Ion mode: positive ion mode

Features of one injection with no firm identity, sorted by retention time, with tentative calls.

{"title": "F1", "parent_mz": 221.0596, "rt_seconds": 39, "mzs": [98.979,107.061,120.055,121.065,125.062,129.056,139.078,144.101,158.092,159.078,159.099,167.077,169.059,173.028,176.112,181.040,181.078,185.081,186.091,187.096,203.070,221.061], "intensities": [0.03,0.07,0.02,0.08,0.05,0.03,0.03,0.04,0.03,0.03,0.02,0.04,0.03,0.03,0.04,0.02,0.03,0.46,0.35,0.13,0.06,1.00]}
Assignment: Composition C10H10ClN4+; not identified further. A better scan would help confirm this.

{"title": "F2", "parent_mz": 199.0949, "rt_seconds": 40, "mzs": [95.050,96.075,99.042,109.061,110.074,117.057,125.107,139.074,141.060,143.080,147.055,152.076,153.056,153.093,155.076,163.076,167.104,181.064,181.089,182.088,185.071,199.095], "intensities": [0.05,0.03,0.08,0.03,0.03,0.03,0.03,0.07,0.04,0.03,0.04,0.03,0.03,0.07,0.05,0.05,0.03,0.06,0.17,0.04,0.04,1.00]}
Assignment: Tentative composition C8H16NaO4+. A better scan would help confirm this.

{"title": "F3", "parent_mz": 141.0910, "rt_seconds": 40, "mzs": [95.086,97.064,98.065,112.068,113.059,123.042,123.078,141.090], "intensities": [0.12,1.00,0.07,0.05,0.06,0.04,0.06,0.53], "annotation": ["C7H11+","C6H9O+","","","","","","C8H13O2+ (precursor)"]}
Assignment: Composition C8H13O2+; not identified further. A better scan would help confirm this. Estimated probability 0.98.

{"title": "F4", "parent_mz": 159.1016, "rt_seconds": 41, "mzs": [81.069,95.081,97.065,111.030,113.061,114.055,123.039,123.080,125.010,138.044,141.053,141.091,142.091,147.031,157.031,159.101], "intensities": [0.06,0.07,0.55,0.05,0.17,0.05,0.05,0.09,0.06,0.07,0.22,1.00,0.04,0.05,0.07,0.08], "annotation": ["","","C6H9O+","","","","","C8H11O+","","","","C8H13O2+","","","","C8H15O3+ (precursor)"]}
Assignment: Ion C8H15O3+, likely [M+H]+ of C8H14O3; structure open. A better scan would help confirm this. Estimated probability 0.92.

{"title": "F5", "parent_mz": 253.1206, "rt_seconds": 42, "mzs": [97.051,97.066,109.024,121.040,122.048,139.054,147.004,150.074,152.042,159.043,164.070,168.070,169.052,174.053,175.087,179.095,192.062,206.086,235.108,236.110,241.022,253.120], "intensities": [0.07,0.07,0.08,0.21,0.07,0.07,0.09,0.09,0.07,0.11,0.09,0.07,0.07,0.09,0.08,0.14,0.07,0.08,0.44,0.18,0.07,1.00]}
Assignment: By mass alone: 97.051 C3H5N4+.

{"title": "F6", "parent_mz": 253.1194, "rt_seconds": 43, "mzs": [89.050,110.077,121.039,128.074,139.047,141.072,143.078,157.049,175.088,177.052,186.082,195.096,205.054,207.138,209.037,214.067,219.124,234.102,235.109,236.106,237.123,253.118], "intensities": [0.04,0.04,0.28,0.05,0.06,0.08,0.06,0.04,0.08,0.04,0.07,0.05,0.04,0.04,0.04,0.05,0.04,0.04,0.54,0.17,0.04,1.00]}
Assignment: Composition C12H17N2O4+; not identified further. A better scan would help confirm this.

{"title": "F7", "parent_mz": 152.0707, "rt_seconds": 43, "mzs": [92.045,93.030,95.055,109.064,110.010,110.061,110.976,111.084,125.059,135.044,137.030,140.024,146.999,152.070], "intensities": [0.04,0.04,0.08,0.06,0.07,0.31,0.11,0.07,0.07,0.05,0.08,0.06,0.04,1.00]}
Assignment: Ion C8H10NO2+, likely [M+H]+ of C8H9NO2; structure open.

{"title": "F8", "parent_mz": 253.1189, "rt_seconds": 44, "mzs": [115.074,117.041,121.040,122.042,122.056,164.088,173.066,195.036,205.043,217.100,219.121,226.040,226.114,235.076,235.109,236.117,253.119], "intensities": [0.03,0.03,0.23,0.04,0.04,0.03,0.04,0.04,0.03,0.04,0.03,0.03,0.03,0.06,0.78,0.08,1.00], "annotation": ["","","C6H5N2O+","","","","","","","","","","","","C12H15N2O3+","","C12H17N2O4+ (precursor)"]}
Assignment: Ion C12H17N2O4+, likely [M+H]+ of C12H16N2O4; structure open. A better scan would help confirm this. Estimated probability 0.82.

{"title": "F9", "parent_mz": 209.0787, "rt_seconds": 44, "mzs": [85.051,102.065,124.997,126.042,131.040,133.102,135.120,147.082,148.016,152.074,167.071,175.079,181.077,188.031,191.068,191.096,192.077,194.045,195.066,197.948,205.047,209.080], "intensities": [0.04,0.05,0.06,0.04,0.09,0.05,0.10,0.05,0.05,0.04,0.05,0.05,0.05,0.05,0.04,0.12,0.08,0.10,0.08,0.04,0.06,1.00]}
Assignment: Composition C9H14NaO4+; not identified further. Another ion of the same compound would help confirm this.

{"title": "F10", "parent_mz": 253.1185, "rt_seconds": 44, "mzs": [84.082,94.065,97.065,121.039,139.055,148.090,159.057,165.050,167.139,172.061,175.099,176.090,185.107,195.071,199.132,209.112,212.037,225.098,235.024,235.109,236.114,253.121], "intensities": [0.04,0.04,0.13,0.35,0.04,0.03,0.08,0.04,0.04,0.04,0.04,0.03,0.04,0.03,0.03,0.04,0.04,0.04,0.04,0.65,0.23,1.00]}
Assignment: Precursor loses H2O to 235.109. By mass alone: 94.065 C6H8N+.

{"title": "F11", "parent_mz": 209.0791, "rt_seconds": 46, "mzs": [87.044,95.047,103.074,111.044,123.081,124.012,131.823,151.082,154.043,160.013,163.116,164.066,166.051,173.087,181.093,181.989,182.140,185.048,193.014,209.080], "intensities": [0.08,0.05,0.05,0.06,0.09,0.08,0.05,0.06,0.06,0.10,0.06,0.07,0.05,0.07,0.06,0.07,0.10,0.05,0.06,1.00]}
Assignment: Tentative composition C9H14NaO4+. Another ion of the same compound would help confirm this.

{"title": "F12", "parent_mz": 143.1073, "rt_seconds": 48, "mzs": [85.065,97.065,97.100,107.084,124.035,125.020,125.097,126.096,143.107], "intensities": [0.22,0.04,0.09,0.27,0.04,0.04,0.78,0.08,1.00], "annotation": ["C5H9O+","C6H9O+","","","","","C8H13O+","","C8H15O2+ (precursor)"]}
Assignment: Ion C8H15O2+, likely [M+H]+ of C8H14O2; structure open. A better scan would help confirm this. Estimated probability 0.74.

{"title": "F13", "parent_mz": 143.1068, "rt_seconds": 49, "mzs": [79.050,83.085,85.065,97.064,97.100,98.105,107.086,125.097,126.103,143.107], "intensities": [0.03,0.06,0.21,0.05,0.06,0.04,0.24,0.61,0.04,1.00], "annotation": ["","C6H11+","C5H9O+","C6H9O+","","","C8H11+","C8H13O+","","C8H15O2+ (precursor)"]}
Assignment: Ion C8H15O2+, likely [M+H]+ of C8H14O2; structure open. A better scan would help confirm this. Estimated probability 0.74.

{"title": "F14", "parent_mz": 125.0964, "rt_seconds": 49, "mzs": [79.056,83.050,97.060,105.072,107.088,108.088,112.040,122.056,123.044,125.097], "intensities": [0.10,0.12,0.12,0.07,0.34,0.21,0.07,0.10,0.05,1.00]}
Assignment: Composition C8H13O+; not identified further. A better scan would help confirm this.

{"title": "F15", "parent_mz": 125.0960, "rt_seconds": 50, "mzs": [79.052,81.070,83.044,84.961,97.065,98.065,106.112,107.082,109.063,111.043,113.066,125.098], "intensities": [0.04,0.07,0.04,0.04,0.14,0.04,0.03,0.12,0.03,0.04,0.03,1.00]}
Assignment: Composition C8H13O+; not identified further.
